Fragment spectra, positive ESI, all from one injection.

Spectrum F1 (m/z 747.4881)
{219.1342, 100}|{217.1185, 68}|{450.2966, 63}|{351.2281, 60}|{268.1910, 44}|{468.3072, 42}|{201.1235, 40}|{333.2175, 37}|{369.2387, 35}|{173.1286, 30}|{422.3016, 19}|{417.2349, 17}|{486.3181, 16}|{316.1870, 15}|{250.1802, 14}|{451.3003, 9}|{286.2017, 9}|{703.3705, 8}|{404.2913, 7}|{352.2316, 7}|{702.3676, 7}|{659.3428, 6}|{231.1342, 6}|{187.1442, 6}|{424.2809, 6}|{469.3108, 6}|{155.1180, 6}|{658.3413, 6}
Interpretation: Fragments with one fitting formula: 173.1286 C8H17N2O2+, 155.1180 C8H15N2O+. RT = 4.8 min

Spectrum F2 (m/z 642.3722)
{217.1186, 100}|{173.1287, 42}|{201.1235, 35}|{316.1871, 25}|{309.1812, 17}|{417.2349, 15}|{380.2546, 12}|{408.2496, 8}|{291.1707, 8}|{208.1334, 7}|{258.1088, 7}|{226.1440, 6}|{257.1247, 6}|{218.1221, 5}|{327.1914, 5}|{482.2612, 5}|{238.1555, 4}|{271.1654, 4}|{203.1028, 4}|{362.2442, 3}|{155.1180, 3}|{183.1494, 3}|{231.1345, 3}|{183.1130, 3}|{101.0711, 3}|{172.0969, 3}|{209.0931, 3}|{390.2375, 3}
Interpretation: Ion formula probably C30H52N5O10+. This ion alone may not settle the call. Confidence 0.76. RT = 4.6 min.
Annotated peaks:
173.1287 C8H17N2O2+
208.1334 C12H18NO2+
217.1186 C9H17N2O4+
226.1440 C12H20NO3+
257.1247 C10H17N4O4+
258.1088 C10H16N3O5+
291.1707 C16H23N2O3+
309.1812 C16H25N2O4+
316.1871 C14H26N3O5+
327.1914 C16H27N2O5+
380.2546 C20H34N3O4+
408.2496 C21H34N3O5+
417.2349 C18H33N4O7+
482.2612 C22H36N5O7+

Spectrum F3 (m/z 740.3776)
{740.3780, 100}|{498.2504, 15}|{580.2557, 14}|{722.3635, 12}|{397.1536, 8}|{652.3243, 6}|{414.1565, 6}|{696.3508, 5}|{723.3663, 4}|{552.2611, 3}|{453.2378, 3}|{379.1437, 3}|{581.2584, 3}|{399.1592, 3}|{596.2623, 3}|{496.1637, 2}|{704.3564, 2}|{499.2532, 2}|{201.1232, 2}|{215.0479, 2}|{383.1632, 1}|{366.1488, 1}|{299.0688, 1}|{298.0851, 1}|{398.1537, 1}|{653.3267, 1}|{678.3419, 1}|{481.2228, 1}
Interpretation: Precursor loses 2 H2O to 704.3564. RT = 4.6 min

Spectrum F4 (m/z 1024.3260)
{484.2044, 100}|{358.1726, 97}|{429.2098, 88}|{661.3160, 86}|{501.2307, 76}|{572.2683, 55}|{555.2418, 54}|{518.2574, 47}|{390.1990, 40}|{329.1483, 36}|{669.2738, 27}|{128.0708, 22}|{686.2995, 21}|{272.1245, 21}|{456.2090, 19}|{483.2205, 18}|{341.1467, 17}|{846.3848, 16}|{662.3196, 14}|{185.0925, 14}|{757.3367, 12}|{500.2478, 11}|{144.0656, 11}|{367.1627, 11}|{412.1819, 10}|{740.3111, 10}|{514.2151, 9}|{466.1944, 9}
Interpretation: Fragments with one fitting formula: 144.0656 C6H10NO3+, 128.0708 C6H10NO2+. RT = 4.7 min

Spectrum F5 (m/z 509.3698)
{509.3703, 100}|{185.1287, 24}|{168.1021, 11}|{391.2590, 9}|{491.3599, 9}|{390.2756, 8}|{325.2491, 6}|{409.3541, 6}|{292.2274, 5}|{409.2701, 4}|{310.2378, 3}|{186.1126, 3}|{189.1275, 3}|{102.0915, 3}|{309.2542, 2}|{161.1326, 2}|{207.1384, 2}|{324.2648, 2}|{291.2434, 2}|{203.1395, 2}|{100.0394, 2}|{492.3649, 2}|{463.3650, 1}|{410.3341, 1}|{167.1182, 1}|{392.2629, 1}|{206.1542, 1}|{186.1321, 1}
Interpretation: C27H49N4O5+; most likely C27H48N4O5 as [M+H]+. No structure assigned. Confidence 0.73. RT = 4.6 min.
Annotated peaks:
100.0394 C4H6NO2+
102.0915 C5H12NO+
161.1326 C12H17+
167.1182 C9H15N2O+
168.1021 C9H14NO2+
185.1287 C9H17N2O2+
186.1126 C9H16NO3+
189.1275 C13H17O+
203.1395 C9H19N2O3+
206.1542 C13H20NO+
207.1384 C13H19O2+
291.2434 C18H31N2O+
292.2274 C18H30NO2+
309.2542 C18H33N2O2+
310.2378 C18H32NO3+
324.2648 C18H34N3O2+
325.2491 C18H33N2O3+
390.2756 C22H36N3O3+
391.2590 C22H35N2O4+
409.2701 C22H37N2O5+
409.3541 C23H45N4O2+
463.3650 C26H47N4O3+
491.3599 C27H47N4O4+
509.3703 precursor
Ranked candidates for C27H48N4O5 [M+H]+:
7% CCC(C)(C)CC(=O)N1CCCC1C(=O)C1CC(O)CN1C(=O)NCC(=O)NCCC(C)(CC)CC
6% CCC(C)(C)CCNC(=O)CNC(=O)N1CC(O)CC1C(=O)C1CCCN1C(=O)CC(C)(CC)CC
87% other

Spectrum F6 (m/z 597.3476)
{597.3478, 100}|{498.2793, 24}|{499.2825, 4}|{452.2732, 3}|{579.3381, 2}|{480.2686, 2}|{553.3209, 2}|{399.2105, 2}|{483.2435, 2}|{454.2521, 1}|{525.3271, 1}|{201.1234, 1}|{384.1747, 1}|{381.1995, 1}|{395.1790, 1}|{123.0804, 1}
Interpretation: Ion formula probably C27H50N4NaO9+. Confidence 0.51. RT = 4.6 min.
Annotated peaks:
454.2521 C20H37N3NaO7+
483.2435 C20H36N4NaO8+
579.3381 C27H48N4NaO8+
597.3478 precursor

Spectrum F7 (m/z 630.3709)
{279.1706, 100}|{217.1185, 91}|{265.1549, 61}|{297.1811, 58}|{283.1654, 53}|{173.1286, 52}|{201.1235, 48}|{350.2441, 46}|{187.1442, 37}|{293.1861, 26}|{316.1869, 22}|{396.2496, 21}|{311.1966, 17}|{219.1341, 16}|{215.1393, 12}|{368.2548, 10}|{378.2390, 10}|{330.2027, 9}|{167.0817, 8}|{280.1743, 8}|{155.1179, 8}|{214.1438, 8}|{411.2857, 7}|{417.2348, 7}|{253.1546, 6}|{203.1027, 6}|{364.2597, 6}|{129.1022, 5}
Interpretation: Fragments with one fitting formula: 167.0817 C8H11N2O2+, 155.1179 C8H15N2O+. Tentative formulas, best first: C29H52N5O10+, score 0.14. RT = 4.8 min

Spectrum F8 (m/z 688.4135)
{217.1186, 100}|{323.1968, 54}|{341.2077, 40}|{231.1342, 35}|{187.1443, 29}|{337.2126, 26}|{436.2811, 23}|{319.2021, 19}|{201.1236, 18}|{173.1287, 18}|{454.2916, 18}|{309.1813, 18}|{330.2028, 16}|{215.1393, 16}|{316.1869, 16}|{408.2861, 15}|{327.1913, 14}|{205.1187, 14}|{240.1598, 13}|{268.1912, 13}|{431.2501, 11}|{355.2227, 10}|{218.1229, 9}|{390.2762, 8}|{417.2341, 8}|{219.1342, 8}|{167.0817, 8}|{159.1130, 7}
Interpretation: Ion formula probably C32H58N5O11+. This ion alone may not settle the call. Confidence 0.72. RT = 4.7 min.
Annotated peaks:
159.1130 C7H15N2O2+
167.0817 C8H11N2O2+
173.1287 C8H17N2O2+
187.1443 C9H19N2O2+
205.1187 C8H17N2O4+
215.1393 C10H19N2O3+
217.1186 C9H17N2O4+
219.1342 C9H19N2O4+
231.1342 C10H19N2O4+
240.1598 C13H22NO3+
268.1912 C15H26NO3+
309.1813 C16H25N2O4+
316.1869 C14H26N3O5+
319.2021 C18H27N2O3+
323.1968 C17H27N2O4+
327.1913 C16H27N2O5+
330.2028 C15H28N3O5+
337.2126 C18H29N2O4+
341.2077 C17H29N2O5+
355.2227 C18H31N2O5+
390.2762 C22H36N3O3+
408.2861 C22H38N3O4+
436.2811 C23H38N3O5+
454.2916 C23H40N3O6+

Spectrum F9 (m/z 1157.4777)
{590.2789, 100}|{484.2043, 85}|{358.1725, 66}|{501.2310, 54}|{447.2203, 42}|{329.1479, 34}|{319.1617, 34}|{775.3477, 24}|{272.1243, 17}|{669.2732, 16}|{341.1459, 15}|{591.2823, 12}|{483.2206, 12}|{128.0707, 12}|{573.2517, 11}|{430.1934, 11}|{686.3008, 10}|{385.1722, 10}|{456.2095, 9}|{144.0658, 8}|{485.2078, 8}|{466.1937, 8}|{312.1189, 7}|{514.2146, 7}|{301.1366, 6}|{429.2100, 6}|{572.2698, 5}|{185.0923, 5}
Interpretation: Fragments with one fitting formula: 144.0658 C6H10NO3+, 128.0707 C6H10NO2+. RT = 4.7 min

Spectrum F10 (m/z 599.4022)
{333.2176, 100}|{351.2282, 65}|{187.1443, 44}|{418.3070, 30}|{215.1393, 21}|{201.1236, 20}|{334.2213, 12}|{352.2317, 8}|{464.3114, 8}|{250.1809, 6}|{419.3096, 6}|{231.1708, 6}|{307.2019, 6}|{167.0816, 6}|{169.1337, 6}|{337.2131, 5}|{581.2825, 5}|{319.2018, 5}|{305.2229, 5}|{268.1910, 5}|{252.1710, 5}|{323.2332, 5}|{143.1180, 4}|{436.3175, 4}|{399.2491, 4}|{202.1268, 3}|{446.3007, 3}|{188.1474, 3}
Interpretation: Fragments with one fitting formula: 169.1337 C9H17N2O+, 167.0816 C8H11N2O2+. RT = 4.7 min

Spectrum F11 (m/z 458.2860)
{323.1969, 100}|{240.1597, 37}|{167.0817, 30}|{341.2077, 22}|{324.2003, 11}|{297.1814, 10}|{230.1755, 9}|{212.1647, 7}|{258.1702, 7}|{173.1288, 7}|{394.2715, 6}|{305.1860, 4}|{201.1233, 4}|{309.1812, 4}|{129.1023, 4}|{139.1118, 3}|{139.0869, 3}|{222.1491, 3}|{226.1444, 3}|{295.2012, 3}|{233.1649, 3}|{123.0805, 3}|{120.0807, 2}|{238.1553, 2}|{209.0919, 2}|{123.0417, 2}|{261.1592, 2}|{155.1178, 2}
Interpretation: Ion formula probably C22H40N3O7+. Confidence 0.90. RT = 4.6 min.
Annotated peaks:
167.0817 C8H11N2O2+
173.1288 C8H17N2O2+
212.1647 C12H22NO2+
230.1755 C12H24NO3+
240.1597 C13H22NO3+
258.1702 C13H24NO4+
297.1814 C15H25N2O4+
309.1812 C16H25N2O4+
323.1969 C17H27N2O4+
341.2077 C17H29N2O5+
394.2715 C21H36N3O4+

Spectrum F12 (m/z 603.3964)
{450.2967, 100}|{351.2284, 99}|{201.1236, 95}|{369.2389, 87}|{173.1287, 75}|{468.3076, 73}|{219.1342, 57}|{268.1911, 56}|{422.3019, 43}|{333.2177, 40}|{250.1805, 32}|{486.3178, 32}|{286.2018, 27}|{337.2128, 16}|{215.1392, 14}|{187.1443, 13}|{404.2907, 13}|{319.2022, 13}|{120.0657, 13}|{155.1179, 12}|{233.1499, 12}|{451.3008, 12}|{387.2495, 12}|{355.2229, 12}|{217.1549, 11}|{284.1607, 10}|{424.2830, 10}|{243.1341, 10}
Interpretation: Fragments with one fitting formula: 120.0657 C4H10NO3+. Tentative formulas, best first: C29H55N4O9+, score 0.25. RT = 4.6 min

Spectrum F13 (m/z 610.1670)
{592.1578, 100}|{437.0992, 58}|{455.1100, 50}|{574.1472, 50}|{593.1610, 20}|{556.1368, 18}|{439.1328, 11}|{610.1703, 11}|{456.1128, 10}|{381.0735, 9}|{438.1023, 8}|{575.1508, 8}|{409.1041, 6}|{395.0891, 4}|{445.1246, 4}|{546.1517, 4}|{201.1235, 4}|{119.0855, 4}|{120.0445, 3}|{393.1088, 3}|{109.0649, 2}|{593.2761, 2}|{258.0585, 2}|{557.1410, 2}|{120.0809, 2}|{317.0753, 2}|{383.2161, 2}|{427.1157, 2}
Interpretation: Ion formula probably C28H26F2N7O5S+. Confidence 0.84. RT = 4.6 min.
Annotated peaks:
556.1368 C28H20F2N7O2S+
574.1472 C28H22F2N7O3S+
592.1578 C28H24F2N7O4S+
610.1703 precursor

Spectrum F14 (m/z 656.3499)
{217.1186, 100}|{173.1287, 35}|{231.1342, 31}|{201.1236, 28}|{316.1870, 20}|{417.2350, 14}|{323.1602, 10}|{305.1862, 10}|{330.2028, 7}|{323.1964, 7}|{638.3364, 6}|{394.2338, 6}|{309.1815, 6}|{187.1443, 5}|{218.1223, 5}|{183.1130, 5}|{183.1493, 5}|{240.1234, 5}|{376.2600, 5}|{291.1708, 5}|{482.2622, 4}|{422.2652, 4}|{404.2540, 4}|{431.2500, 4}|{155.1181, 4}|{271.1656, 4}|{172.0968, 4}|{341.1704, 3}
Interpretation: No annotation. RT = 4.7 min

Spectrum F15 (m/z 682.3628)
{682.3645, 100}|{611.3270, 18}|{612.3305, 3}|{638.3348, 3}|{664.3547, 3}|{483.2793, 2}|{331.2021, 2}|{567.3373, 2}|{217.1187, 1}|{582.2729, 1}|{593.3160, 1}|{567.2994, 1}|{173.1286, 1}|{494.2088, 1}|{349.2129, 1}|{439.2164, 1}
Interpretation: C30H53N5NaO11+; most likely C30H53N5O11 as [M+Na]+. No structure assigned. This ion alone may not settle the call. Confidence 0.72. RT = 4.6 min.
Annotated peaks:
173.1286 C8H17N2O2+
582.2729 C24H41N5NaO10+
638.3348 C28H49N5NaO10+
664.3547 C30H51N5NaO10+
682.3645 precursor

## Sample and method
Organism or sample type: Streptomyces sp.
MS platform: Q Exactive
Run details: method: C18 reversed phase, positive mode DDA, Q Exactive; material: culture extract; time: 14 days; medium: ISP-2 agar; extract: methanol
Title: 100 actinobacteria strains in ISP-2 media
